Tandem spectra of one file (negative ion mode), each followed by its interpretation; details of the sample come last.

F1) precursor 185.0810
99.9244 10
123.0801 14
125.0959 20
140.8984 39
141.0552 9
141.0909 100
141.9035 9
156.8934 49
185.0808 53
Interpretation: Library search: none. Formula: undetermined. Precursor loses CO2 to 141.0909. It comes off at 7.4 min. Collision energy 21.5.

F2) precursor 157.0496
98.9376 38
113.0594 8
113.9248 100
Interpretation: Likely inorganic or metal-containing ion. The spectrum may be mixed. It comes off at 7.4 min. Collision energy 21.5.

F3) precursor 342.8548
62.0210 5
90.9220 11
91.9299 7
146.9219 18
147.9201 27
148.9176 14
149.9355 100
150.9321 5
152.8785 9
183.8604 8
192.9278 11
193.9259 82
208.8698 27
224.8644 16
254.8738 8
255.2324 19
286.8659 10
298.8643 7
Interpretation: Likely inorganic or metal-containing ion. It comes off at 7.4 min. Collision energy 21.5.

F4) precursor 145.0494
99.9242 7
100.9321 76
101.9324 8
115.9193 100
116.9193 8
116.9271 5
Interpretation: Likely inorganic or metal-containing ion. The spectrum may be mixed. It comes off at 7.4 min. Collision energy 21.5.

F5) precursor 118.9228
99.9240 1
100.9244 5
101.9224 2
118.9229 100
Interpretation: Likely inorganic or metal-containing ion. It comes off at 7.4 min. Collision energy 21.5.

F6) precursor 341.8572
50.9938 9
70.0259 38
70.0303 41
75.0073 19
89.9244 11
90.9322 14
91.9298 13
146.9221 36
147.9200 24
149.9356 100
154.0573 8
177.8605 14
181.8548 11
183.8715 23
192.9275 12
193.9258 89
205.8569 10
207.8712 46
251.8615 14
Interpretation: Likely inorganic or metal-containing ion. It comes off at 7.4 min. Collision energy 21.5.

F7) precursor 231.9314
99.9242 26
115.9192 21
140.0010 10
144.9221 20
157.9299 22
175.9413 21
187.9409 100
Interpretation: Likely inorganic or metal-containing ion. It comes off at 7.3 min. Collision energy 21.5.

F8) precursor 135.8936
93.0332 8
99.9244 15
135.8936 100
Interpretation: Likely inorganic or metal-containing ion. This scan alone may not settle the call. It comes off at 7.4 min. Collision energy 21.5.

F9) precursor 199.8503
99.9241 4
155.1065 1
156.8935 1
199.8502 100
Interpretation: Likely inorganic or metal-containing ion. It comes off at 7.4 min. Collision energy 21.5.

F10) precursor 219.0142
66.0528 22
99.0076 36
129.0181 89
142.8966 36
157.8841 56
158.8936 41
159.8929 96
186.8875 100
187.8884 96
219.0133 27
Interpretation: Likely inorganic or metal-containing ion. It comes off at 7.3 min. Collision energy 21.5.

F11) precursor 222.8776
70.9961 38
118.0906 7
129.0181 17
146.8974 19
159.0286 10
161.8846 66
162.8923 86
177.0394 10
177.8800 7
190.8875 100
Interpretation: Likely inorganic or metal-containing ion. It comes off at 7.4 min. Collision energy 21.5.

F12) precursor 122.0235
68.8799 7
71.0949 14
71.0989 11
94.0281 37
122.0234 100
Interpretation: Likely inorganic or metal-containing ion. This scan alone may not settle the call. It comes off at 7.4 min. Collision energy 21.5.

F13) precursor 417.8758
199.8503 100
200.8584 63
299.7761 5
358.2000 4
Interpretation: Likely inorganic or metal-containing ion. It comes off at 7.4 min. Collision energy 21.5.

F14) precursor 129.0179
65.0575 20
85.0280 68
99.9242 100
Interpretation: Likely inorganic or metal-containing ion. This scan alone may not settle the call. The spectrum may be mixed. It comes off at 7.4 min. Collision energy 21.5.

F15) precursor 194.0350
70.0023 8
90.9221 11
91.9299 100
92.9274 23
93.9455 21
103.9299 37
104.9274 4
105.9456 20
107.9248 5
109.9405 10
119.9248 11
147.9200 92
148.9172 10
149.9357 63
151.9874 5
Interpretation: Likely inorganic or metal-containing ion. The spectrum may be mixed. It comes off at 7.4 min. Collision energy 21.5.

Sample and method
Species: Solanum lycopersicum
Instrument: Thermo Q Exactive Plus Orbitrap
Study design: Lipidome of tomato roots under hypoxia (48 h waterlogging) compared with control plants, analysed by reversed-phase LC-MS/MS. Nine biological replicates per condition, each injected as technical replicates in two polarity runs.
Sample metadata: treatment: hypoxia (48 h waterlogging); method: C30 reversed phase, negative mode; strain: Moneymaker; extract: isopropanol/chloroform/methanol lipid extraction; material: roots
Data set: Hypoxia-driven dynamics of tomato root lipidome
